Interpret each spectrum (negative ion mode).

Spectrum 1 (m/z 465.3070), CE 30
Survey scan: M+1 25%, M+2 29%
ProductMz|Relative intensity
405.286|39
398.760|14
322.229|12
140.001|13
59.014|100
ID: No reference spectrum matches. Candidate ion formulas, none certain: C23H45O9- (60% of fragment height). Neutral losses: C2H4O2 to 405.286. Eluted at 22.9 min.

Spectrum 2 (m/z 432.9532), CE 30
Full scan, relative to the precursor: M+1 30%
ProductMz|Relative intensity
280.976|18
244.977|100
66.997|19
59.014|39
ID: Likely inorganic or metal-containing ion. This scan alone may not settle the call. Eluted at 22.9 min.

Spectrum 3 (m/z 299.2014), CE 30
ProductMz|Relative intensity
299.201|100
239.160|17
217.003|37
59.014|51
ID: Best ion formula, uncertain: C20H27O2-. This scan alone may not settle the call. The spectrum may be mixed. Eluted at 22.9 min.

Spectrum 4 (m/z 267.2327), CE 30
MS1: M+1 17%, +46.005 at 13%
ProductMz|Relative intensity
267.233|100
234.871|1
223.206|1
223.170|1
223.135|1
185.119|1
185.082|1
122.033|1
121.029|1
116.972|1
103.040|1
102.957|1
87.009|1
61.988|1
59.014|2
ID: Best ion formula, uncertain: C17H31O2-. Eluted at 22.9 min.

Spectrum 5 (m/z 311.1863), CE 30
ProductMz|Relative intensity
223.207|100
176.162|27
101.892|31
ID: Best ion formula, uncertain: C17H27O5-. The spectrum may be mixed. Eluted at 22.9 min.
Fragment ions: 223.207 = C15H27O-

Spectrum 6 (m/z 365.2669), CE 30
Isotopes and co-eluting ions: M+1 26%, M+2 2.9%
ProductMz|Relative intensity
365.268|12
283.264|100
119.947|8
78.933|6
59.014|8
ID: Best ion formula, uncertain: C20H38NaO4-. Another ion of the same compound would help confirm this. Eluted at 22.9 min.
Fragment ions: 365.268 = C20H38NaO4- precursor; 283.264 = C18H35O2-; 59.014 = C2H3O2-

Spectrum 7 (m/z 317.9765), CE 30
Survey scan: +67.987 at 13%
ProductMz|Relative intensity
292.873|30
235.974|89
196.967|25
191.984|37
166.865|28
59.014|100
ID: Reads as salt cluster ion (C6H11NO8PNaK-). This scan alone may not settle the call. Eluted at 22.9 min.

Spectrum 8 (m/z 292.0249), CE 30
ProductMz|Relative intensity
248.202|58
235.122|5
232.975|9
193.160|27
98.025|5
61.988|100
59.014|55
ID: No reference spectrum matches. No confident formula. The spectrum may be mixed. Eluted at 23.0 min.

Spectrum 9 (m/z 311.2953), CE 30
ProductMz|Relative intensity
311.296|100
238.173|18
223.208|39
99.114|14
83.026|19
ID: Best ion formula, uncertain: C20H39O2-. This scan alone may not settle the call. The spectrum may be mixed. Eluted at 22.9 min.

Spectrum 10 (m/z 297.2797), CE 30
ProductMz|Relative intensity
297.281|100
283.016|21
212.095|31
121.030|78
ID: Best ion formula, uncertain: C19H37O2-. The spectrum may be mixed. Eluted at 22.9 min.

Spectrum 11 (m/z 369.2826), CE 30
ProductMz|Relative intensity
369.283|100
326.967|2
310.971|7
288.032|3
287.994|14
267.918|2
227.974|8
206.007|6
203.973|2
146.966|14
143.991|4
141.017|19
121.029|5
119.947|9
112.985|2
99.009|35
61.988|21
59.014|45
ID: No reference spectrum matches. No confident formula. The spectrum may be mixed. Eluted at 22.9 min.

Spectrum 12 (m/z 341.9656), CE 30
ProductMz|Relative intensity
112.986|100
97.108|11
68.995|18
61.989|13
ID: Likely inorganic or metal-containing ion. This scan alone may not settle the call. Eluted at 22.9 min.

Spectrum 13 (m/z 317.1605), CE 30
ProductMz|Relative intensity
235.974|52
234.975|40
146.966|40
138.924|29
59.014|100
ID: Best ion formula, uncertain: C15H25O7-. This scan alone may not settle the call. Some main peaks are unassigned, so the spectrum may be mixed. The spectrum may be mixed. Eluted at 23.0 min.

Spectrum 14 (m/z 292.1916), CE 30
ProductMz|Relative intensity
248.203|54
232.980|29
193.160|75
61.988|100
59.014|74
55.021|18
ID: Best ion formula, uncertain: C17H26NO3-. Another ion of the same compound would help confirm this. The spectrum may be mixed. Eluted at 22.9 min.
Fragment ions: 193.160 = C13H21O-; 59.014 = C2H3O2-

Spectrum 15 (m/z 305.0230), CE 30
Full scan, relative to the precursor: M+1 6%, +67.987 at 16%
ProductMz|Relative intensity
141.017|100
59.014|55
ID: Reads as salt cluster ion (C8H12O8Na3-). Eluted at 22.9 min.

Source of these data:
Species: Caenorhabditis elegans
Instrument: Thermo Orbitrap ID-X Tribrid
Preparation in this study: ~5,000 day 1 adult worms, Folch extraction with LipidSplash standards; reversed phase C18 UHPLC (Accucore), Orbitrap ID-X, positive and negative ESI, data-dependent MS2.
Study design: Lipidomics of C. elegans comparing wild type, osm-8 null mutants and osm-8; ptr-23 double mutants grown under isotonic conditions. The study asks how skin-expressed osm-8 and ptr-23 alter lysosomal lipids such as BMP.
Material: whole worms (day 1 adults)
Genotype: wild type
Medium: NGM plates with OP50, 51 mM NaCl
Time: day 1 adult
Method: negative mode lipidomics, C18
Project: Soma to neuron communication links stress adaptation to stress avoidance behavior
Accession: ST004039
